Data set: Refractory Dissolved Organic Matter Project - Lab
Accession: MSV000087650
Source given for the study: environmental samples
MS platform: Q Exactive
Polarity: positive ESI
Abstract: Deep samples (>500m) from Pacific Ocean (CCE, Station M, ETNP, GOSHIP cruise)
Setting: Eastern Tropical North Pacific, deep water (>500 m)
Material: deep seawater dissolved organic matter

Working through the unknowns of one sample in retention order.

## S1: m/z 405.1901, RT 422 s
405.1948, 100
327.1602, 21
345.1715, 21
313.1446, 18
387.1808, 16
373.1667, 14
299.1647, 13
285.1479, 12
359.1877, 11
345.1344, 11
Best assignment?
Ranked ion formulas (unconfirmed): C23H25N4O3+, score 0.14.

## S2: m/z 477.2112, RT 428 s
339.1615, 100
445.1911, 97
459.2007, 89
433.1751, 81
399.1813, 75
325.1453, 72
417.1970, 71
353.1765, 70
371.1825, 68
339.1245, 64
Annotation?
Ion formula C25H33O9+; adduct and structure open. A better scan would help confirm this.

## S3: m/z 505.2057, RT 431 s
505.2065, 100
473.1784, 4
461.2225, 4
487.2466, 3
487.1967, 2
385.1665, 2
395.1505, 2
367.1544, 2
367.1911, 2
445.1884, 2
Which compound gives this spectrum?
Best ion formula, uncertain: C26H33O10+. A better scan would help confirm this.

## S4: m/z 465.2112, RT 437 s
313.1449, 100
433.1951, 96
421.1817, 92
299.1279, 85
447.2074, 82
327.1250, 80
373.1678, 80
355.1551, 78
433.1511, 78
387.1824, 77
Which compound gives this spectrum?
Ion formula C24H33O9+; adduct and structure open. A better scan would help confirm this.

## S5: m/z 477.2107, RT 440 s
339.1593, 100
445.1904, 86
459.2000, 82 = C25H31O8+ (loss of H2O)
399.1789, 81 = C23H27O6+ (loss of C2H6O3)
417.1969, 80
445.1360, 78
367.1545, 75
371.1852, 73 = C22H27O5+ (loss of C3H6O4)
385.1656, 67
325.1430, 67 = C20H21O4+ (loss of C5H12O5)
What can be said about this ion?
Ion formula C25H33O9+; adduct and structure open.

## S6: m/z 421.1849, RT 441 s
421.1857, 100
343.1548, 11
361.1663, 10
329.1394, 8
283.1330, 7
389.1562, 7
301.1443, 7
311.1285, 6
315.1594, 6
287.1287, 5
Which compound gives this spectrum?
Ion formula C22H29O8+; adduct and structure open. A better scan would help confirm this.

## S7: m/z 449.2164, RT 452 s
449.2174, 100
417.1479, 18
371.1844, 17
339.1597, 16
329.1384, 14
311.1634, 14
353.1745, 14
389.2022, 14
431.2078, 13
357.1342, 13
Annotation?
C24H33O8+; most likely C24H32O8 as [M+H]+. No structure assigned.

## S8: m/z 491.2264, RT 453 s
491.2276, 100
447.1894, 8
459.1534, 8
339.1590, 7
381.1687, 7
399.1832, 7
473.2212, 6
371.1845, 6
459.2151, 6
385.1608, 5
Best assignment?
Best ion formula, uncertain: C26H35O9+.

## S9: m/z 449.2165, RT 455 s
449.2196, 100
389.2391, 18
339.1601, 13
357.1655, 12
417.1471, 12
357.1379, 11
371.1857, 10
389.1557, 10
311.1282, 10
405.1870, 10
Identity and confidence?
Ion formula C24H33O8+; adduct and structure open. A better scan would help confirm this.

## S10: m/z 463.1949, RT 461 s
463.1936, 100 = C24H31O9+ precursor
431.1653, 5
419.2047, 3 = C23H31O7+ (loss of CO2)
403.1708, 3
325.1428, 3 = C20H21O4+ (loss of C4H10O5)
343.1560, 3
339.1590, 3 = C21H23O4+ (loss of C3H8O5)
357.1702, 3
385.1612, 3
371.1467, 3 = C21H23O6+ (loss of C3H8O3)
What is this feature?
Best ion formula, uncertain: C24H31O9+. A better scan would help confirm this.
Candidates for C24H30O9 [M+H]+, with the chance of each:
15% COC(=O)C1CC(OC(C)=O)C(=O)C2C1(C)CCC1C(=O)OC(C(O)c3ccco3)CC12C
10% COC(=O)C1CC(OC(C)=O)C(=O)C2C1(C)CCC1C(=O)OC(c3ccoc3CO)CC12C
6% COC(=O)C1CC(OC(C)=O)C(=O)C2C1(C)CCC1C(=O)OC(C3CC=CC(=O)O3)CC12C
69% other

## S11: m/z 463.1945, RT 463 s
463.1930, 100 = C24H31O9+ precursor
431.1659, 5
403.1737, 4 = C22H27O7+ (loss of C2H4O2)
325.1431, 3 = C20H21O4+ (loss of C4H10O5)
445.1737, 3
343.1539, 3 = C20H23O5+ (loss of C4H8O4)
419.2059, 3 = C23H31O7+ (loss of CO2)
357.1703, 2
445.2336, 2
389.1578, 2 = C21H25O7+ (loss of C3H6O2)
What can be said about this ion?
Best ion formula, uncertain: C24H31O9+.
Candidates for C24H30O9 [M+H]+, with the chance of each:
20% COC(=O)C1CC(OC(C)=O)C(=O)C2C1(C)CCC1C(=O)OC(C(O)c3ccco3)CC12C
13% COC(=O)C1CC(OC(C)=O)C(=O)C2C1(C)CCC1C(=O)OC(c3ccoc3CO)CC12C
8% COC(=O)C1CC(OC(C)=O)C(=O)C2C1(C)CCC1C(=O)OC(C3CC=CC(=O)O3)CC12C
59% other

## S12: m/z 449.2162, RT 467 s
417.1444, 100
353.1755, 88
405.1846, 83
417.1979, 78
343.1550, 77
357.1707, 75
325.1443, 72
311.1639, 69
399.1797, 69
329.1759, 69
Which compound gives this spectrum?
Ion formula C24H33O8+; adduct and structure open. A better scan would help confirm this.

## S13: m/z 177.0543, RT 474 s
149.0229, 100 = C8H5O3+ (loss of C2H4)
167.0335, 3
Identity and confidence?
Tentatively Monoethyl phthalate, CCOC(=O)c1ccccc1C(=O)O (C10H10O4, [M+H-H2O]+).
Candidates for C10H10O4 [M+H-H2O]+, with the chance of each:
57% Monoethyl phthalate, CCOC(=O)c1ccccc1C(=O)O
43% other

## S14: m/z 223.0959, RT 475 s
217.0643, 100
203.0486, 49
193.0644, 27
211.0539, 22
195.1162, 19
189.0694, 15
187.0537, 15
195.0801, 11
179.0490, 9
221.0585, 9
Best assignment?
Ion formula C12H15O4+; adduct and structure open. A better scan would help confirm this.

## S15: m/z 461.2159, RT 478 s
429.1924, 100
401.1967, 96
369.1696, 90 = C22H25O5+ (loss of C3H8O3)
383.1851, 88 = C23H27O5+ (loss of C2H6O3)
323.1632, 82 = C21H23O3+ (loss of C4H10O5)
341.1741, 71 = C21H25O4+ (loss of C4H8O4)
355.1909, 67
417.1820, 58
443.2035, 56 = C25H31O7+ (loss of H2O)
327.1591, 56
Identity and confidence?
Best ion formula, uncertain: C25H33O8+.
